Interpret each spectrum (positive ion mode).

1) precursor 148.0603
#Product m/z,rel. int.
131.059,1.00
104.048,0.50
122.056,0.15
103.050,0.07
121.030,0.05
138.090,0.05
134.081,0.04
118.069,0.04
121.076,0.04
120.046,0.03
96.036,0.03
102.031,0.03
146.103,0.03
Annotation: Tentative composition C5H10NO4+. Much of the strong signal is not assigned to this ion. tR 26 s.

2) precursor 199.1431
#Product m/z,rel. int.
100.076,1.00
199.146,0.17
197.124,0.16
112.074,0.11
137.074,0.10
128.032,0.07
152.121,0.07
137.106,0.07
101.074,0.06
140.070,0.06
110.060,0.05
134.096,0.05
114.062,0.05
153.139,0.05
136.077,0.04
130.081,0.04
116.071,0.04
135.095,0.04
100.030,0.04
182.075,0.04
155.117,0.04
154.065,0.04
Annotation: Tentative composition C10H19N2O2+. (p = 0.68). tR 36 s.
Annotated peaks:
  100.076 = C5H10NO+ loss of C5H9NO
  110.060 = C6H8NO+ loss of C4H11NO
  112.074 = C6H10NO+ loss of C4H9NO
  134.096 = C9H12N+ loss of CH7NO2
  137.106 = C8H13N2+ loss of C2H6O2
  140.070 = C7H10NO2+ loss of C3H9N
  153.139 = C9H17N2+ loss of CH2O2

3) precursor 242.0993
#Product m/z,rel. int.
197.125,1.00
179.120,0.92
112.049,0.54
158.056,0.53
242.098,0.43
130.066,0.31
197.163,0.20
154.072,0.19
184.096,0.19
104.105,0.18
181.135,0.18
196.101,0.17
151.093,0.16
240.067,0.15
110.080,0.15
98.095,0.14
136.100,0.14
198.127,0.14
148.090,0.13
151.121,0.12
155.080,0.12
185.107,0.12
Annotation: Tentative composition C9H17NNaO5+. Another ion of the same compound would help confirm this. tR 42 s.

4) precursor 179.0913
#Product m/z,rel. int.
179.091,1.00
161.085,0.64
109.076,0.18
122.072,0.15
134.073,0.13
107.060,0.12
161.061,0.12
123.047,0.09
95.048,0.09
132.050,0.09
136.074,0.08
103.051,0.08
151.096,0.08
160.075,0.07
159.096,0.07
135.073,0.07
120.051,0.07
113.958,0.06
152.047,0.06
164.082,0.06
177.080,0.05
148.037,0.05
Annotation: Neutral losses: CO to 151.096. Low-mass fragments fit 109.076 C6H9N2+. tR 44 s.

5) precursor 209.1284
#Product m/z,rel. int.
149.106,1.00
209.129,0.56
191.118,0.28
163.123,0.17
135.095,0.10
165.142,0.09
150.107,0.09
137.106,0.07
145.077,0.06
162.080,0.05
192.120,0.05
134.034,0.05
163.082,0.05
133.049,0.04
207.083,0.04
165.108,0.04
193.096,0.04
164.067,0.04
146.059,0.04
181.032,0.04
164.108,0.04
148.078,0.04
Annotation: Tentative composition C11H17N2O2+. Another ion of the same compound would help confirm this. (p = 0.50). tR 46 s.
Annotated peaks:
  137.106 = C8H13N2+ loss of C3H4O2
  149.106 = C9H13N2+ loss of C2H4O2
  163.123 = C10H15N2+ loss of CH2O2
  191.118 = C11H15N2O+ loss of H2O
  209.129 = precursor

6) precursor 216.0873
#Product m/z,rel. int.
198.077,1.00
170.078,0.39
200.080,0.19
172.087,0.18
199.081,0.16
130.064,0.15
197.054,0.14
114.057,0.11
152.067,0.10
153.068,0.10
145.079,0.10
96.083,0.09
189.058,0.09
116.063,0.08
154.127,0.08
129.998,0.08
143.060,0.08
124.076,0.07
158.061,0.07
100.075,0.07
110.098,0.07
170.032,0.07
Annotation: Neutral losses: H2O to 198.077. Low-mass fragments fit 124.076 C7H10NO+. tR 48 s.

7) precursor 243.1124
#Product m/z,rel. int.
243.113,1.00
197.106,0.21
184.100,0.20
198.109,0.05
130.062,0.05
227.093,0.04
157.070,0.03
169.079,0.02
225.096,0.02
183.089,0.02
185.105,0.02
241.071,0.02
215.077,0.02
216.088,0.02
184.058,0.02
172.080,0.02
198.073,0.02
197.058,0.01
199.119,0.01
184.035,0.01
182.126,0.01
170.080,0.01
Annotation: C14H15N2O2+; most likely C14H14N2O2 as [M+H]+. No structure assigned. (p = 0.86). tR 66 s.
Annotated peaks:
  183.089 = C12H11N2+ loss of C2H4O2
  197.058 = C13H9O2+ loss of CH6N2
  197.106 = C13H13N2+ loss of CH2O2
  243.113 = precursor

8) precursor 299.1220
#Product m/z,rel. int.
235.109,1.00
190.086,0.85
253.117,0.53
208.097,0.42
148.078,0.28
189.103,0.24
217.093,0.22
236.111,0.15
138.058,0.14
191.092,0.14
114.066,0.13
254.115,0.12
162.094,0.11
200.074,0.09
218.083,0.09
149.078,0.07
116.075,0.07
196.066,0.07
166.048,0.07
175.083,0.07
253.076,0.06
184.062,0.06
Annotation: C13H19N2O6+; most likely C13H18N2O6 as [M+H]+. No structure assigned. Class: Carboxylic acids and derivatives. (p = 0.72). tR 78 s.
Annotated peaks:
  166.048 = C8H8NO3+ loss of C5H11NO3
  190.086 = C11H12NO2+ loss of C2H7NO4
  208.097 = C11H14NO3+ loss of C2H5NO3
  253.117 = C12H17N2O4+ loss of CH2O2

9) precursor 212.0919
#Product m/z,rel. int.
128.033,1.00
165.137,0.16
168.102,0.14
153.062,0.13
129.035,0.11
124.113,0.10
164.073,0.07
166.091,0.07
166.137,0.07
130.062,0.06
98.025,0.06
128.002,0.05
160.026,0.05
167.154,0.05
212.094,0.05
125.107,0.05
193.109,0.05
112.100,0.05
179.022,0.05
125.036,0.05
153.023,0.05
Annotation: Neutral losses: CO2 to 168.102. tR 116 s.

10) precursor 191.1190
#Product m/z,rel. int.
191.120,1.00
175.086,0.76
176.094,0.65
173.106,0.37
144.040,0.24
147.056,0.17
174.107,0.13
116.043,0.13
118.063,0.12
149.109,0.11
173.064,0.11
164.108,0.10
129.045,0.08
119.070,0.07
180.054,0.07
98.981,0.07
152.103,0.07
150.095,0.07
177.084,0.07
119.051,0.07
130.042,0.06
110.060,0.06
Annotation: Neutral losses: HCN to 164.108, C2H2O to 149.109. Tentative formulas, best first: C11H15N2O+ 0.16. tR 140 s.

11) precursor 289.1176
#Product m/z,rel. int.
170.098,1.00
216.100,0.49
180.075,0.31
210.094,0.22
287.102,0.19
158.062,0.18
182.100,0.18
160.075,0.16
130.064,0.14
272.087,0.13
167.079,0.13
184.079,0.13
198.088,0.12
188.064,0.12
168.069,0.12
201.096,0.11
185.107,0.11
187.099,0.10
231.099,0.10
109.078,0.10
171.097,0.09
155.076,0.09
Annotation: C15H17N2O4+; most likely C15H16N2O4 as [M+H]+. No structure assigned. Much of the strong signal is not assigned to this ion. tR 146 s.

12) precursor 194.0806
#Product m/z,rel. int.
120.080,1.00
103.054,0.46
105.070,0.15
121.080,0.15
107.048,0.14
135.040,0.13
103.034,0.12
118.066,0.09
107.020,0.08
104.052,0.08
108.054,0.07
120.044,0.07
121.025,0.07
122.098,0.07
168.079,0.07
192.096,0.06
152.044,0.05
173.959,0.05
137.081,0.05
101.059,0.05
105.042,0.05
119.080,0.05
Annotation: Tentatively N-Formyl-phenylalanine, O=CNC(Cc1ccccc1)C(=O)O (C10H11NO3, [M+H]+). (p = 0.65). tR 159 s.
Chance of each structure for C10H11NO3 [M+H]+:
  N-Formyl-phenylalanine, O=CNC(Cc1ccccc1)C(=O)O, p=0.65
  (2-formamido-1-phenylethyl) formate, O=CNCC(OC=O)c1ccccc1, p=0.03
  not listed, p=0.32
Annotated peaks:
  101.059 = C5H9O2+ loss of C5H3NO
  103.054 = C8H7+ loss of C2H5NO3
  105.070 = C8H9+ loss of C2H3NO3
  107.048 = C7H7O+ loss of C3H5NO2
  118.066 = C8H8N+ loss of C2H4O3
  120.044 = C7H6NO+ loss of C3H6O2
  120.080 = C8H10N+ loss of C2H2O3

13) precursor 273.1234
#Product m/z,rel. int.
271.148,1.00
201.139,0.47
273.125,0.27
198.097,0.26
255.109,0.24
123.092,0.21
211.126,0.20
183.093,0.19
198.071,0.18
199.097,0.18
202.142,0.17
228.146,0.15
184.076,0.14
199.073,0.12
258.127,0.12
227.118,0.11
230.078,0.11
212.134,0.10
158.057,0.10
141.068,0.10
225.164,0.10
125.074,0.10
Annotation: Tentative composition C15H17N2O3+. This scan alone may not settle the call. tR 169 s.

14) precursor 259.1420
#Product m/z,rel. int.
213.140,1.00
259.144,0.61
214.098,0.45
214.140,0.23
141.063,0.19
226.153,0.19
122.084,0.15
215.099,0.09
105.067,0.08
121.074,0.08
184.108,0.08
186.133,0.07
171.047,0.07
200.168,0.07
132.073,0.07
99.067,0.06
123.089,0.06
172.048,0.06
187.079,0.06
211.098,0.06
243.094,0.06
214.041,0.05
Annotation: Tentative composition C15H19N2O2+. tR 174 s.

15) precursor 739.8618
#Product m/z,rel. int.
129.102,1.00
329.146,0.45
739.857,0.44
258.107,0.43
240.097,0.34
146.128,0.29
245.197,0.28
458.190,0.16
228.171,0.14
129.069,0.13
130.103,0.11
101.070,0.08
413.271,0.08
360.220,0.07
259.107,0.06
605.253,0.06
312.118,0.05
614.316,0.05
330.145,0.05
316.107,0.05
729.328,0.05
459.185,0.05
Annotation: Low-mass fragments fit 146.128 C6H16N3O+, 101.070 C4H9N2O+. tR 178 s.

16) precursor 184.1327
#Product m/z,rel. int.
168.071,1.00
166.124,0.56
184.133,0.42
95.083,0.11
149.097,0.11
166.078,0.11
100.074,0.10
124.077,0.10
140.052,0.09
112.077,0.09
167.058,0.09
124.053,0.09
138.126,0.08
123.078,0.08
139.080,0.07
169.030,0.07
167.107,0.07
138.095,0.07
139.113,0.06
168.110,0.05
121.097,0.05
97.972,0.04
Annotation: Ion formula C10H18NO2+; adduct and structure open. tR 186 s.

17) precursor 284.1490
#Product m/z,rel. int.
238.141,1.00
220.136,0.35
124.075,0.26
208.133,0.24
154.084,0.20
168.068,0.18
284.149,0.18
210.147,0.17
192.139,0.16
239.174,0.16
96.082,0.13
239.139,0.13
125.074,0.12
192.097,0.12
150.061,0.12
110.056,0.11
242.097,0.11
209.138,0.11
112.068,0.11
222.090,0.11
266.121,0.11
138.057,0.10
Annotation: C14H22NO5+; most likely C14H21NO5 as [M+H]+. No structure assigned. tR 198 s.

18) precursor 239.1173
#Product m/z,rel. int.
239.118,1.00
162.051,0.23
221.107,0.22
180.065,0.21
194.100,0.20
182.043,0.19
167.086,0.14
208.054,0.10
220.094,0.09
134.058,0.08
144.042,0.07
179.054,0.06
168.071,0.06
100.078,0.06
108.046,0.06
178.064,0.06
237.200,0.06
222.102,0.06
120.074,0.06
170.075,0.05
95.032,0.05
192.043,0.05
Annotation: Tentative composition C15H15N2O+. tR 203 s.

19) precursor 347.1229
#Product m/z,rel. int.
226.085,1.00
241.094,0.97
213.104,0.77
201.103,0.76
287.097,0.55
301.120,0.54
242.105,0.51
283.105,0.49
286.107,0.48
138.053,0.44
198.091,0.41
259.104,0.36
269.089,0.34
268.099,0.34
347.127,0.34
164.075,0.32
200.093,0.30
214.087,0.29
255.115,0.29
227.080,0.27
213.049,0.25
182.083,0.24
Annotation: Tentative composition C17H19N2O6+. (p = 0.77). tR 207 s.
Annotated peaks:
  138.053 = C7H8NO2+
  198.091 = C13H12NO+ loss of C4H7NO5
  201.103 = C12H13N2O+ loss of C5H6O5
  213.049 = C8H9N2O5+ loss of C9H10O
  214.087 = C13H12NO2+ loss of C4H7NO4
  226.085 = C14H12NO2+ loss of C3H7NO4
  227.080 = C13H11N2O2+ loss of C4H8O4
  241.094 = C14H13N2O2+ loss of C3H6O4
  269.089 = C15H13N2O3+ loss of C2H6O3
  283.105 = C16H15N2O3+ loss of CH2O2 + H2O
  286.107 = C16H16NO4+ loss of CH3NO2

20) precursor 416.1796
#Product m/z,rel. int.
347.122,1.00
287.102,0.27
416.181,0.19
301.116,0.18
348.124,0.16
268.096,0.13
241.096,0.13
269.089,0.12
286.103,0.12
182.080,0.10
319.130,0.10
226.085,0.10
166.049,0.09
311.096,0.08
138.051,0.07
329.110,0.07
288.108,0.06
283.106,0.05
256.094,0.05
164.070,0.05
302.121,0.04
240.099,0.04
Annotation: Tentative composition C19H27N3NaO6+. Another ion of the same compound would help confirm this. (p = 0.67). tR 208 s.
Annotated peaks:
  164.070 = C9H10NO2+
  166.049 = C8H8NO3+
  182.080 = C9H12NO3+
  268.096 = C16H14NO3+ loss of C3H13N2NaO3
  269.089 = C13H14N2NaO3+ loss of C6H13NO3
  311.096 = C15H16N2NaO4+ loss of C4H11NO2
  416.181 = precursor

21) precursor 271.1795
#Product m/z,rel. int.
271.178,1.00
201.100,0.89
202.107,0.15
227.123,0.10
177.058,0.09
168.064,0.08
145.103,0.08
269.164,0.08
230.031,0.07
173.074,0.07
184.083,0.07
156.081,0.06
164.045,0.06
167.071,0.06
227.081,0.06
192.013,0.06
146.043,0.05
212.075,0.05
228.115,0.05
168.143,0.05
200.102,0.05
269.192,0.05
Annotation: Low-mass fragments fit 156.081 C11H10N+. Tentative formulas, best first: C17H23N2O+ 0.29. tR 218 s.

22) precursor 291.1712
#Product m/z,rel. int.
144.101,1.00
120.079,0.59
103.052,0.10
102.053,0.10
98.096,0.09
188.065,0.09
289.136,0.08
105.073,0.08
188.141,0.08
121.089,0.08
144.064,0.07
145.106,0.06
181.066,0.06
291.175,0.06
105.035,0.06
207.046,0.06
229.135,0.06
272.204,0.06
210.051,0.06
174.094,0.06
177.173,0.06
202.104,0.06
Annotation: Tentative composition C16H23N2O3+. (p = 0.54). tR 221 s.
Annotated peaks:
  98.096 = C6H12N+ loss of C10H11NO3
  102.053 = C4H8NO2+ loss of C12H15NO
  103.052 = C8H7+ loss of C8H16N2O3
  120.079 = C8H10N+ loss of C8H13NO3
  144.064 = C6H10NO3+ loss of C10H13N
  144.101 = C7H14NO2+ loss of C9H9NO
  181.066 = C13H9O+ loss of C3H14N2O2
  188.141 = C13H18N+ loss of C3H5NO3

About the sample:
Source given for the study: animalia
Acquired on: maXis
Preparation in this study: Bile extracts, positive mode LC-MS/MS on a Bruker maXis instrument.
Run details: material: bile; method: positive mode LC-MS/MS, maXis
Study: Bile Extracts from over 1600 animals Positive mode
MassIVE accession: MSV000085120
